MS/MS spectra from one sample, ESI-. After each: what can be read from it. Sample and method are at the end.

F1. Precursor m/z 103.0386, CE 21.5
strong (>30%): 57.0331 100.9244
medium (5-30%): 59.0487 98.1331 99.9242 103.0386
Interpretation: Losses from the precursor: CH2O2 to 57.0331. Formula: undetermined. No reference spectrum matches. The spectrum may be mixed. RT 19.8 min.

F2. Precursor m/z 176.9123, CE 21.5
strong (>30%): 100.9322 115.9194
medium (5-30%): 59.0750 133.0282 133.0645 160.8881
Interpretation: Reads as inorganic or metal-containing ion. (p = 0.80). RT 19.8 min.

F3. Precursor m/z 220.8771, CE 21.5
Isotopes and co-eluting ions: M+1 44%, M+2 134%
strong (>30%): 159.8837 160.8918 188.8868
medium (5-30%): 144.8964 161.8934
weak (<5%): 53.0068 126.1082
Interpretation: Reads as inorganic or metal-containing ion. (p = 0.80). RT 19.7 min.

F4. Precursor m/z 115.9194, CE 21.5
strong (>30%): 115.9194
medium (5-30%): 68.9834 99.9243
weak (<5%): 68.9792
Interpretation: Reads as inorganic or metal-containing ion. (p = 0.80). RT 19.7 min.

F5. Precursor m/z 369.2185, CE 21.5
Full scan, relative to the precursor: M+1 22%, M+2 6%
strong (>30%): 233.1661 [C14H21N2O-] 295.1818 [C19H23N2O- (loss of C3H6O2)]
medium (5-30%): 71.0460 71.0501 [C4H7O-] 261.8507 335.8522 335.8885
Interpretation: Best ion formula, uncertain: C22H29N2O3-. This scan alone may not settle the call. (p = 0.84). RT 19.7 min.

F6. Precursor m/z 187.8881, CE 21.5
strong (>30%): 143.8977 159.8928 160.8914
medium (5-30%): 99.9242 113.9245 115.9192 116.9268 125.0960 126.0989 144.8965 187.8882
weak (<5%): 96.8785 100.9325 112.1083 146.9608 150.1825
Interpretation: Reads as inorganic or metal-containing ion. (p = 0.80). RT 19.8 min.

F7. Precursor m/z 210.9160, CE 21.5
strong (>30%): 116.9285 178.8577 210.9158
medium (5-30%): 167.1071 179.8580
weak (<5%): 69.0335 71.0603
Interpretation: Reads as inorganic or metal-containing ion. (p = 0.80). RT 19.8 min.

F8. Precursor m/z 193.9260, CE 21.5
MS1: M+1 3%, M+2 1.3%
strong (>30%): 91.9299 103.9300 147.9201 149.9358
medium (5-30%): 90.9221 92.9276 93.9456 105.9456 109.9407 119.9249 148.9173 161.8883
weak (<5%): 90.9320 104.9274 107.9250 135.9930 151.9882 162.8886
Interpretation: Reads as inorganic or metal-containing ion. (p = 0.80). RT 19.8 min.

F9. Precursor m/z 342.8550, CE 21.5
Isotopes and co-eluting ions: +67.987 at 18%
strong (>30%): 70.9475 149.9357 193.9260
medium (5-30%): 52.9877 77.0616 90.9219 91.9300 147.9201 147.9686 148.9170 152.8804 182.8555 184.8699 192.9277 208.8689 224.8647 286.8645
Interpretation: Reads as inorganic or metal-containing ion. (p = 0.80). RT 19.8 min.

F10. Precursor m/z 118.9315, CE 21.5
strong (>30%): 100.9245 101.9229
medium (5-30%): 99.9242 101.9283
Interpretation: Reads as inorganic or metal-containing ion. (p = 0.80) The spectrum may be mixed. RT 19.7 min.

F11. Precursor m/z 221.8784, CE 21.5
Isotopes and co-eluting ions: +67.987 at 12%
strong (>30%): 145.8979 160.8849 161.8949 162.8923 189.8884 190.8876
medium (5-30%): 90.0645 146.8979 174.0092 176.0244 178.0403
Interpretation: Reads as inorganic or metal-containing ion. (p = 0.80). RT 19.8 min.

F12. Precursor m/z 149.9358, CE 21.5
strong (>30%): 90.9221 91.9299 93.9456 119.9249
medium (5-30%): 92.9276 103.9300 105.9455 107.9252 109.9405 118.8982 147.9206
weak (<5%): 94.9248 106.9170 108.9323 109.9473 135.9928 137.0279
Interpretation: Reads as inorganic or metal-containing ion. (p = 0.80). RT 19.9 min.

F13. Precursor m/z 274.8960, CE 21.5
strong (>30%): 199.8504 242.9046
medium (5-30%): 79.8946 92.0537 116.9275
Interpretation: Reads as inorganic or metal-containing ion. (p = 0.80). RT 19.8 min.

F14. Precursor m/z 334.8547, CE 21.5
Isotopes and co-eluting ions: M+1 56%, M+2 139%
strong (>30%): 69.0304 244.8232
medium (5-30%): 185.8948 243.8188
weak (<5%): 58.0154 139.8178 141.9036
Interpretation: Reads as inorganic or metal-containing ion. (p = 0.80). RT 19.6 min.

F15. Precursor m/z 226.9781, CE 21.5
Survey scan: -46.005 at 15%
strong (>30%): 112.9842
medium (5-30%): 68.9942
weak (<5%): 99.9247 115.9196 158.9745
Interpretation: Reads as inorganic or metal-containing ion. This scan alone may not settle the call. (p = 0.78). RT 19.7 min.

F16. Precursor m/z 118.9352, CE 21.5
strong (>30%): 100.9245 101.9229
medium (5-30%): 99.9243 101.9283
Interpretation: Reads as inorganic or metal-containing ion. This scan alone may not settle the call. (p = 0.78) The spectrum may be mixed. RT 19.7 min.

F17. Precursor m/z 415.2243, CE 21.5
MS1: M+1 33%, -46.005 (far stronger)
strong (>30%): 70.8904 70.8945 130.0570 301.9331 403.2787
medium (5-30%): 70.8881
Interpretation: Best ion formula, uncertain: C23H31N2O5-. This scan alone may not settle the call. Much of the strong signal is not assigned to this ion. RT 19.7 min.

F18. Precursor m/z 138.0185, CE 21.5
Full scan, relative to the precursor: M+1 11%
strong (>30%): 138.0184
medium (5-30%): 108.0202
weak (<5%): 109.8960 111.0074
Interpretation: Reads as inorganic or metal-containing ion. This scan alone may not settle the call. (p = 0.78). RT 19.8 min.

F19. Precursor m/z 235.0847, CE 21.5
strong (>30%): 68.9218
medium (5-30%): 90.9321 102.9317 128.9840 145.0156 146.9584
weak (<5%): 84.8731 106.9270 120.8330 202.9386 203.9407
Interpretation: Reads as inorganic or metal-containing ion. This scan alone may not settle the call. (p = 0.78). RT 19.8 min.

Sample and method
Organism or sample type: Solanum lycopersicum
MS platform: Thermo Q Exactive Plus Orbitrap
Study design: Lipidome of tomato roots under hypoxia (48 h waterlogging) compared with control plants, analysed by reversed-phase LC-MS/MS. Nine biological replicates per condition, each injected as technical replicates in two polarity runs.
Method: C30 reversed phase, negative mode
Treatment: control (no waterlogging)
Extract: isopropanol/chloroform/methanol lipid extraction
Material: roots
Strain: Moneymaker
Data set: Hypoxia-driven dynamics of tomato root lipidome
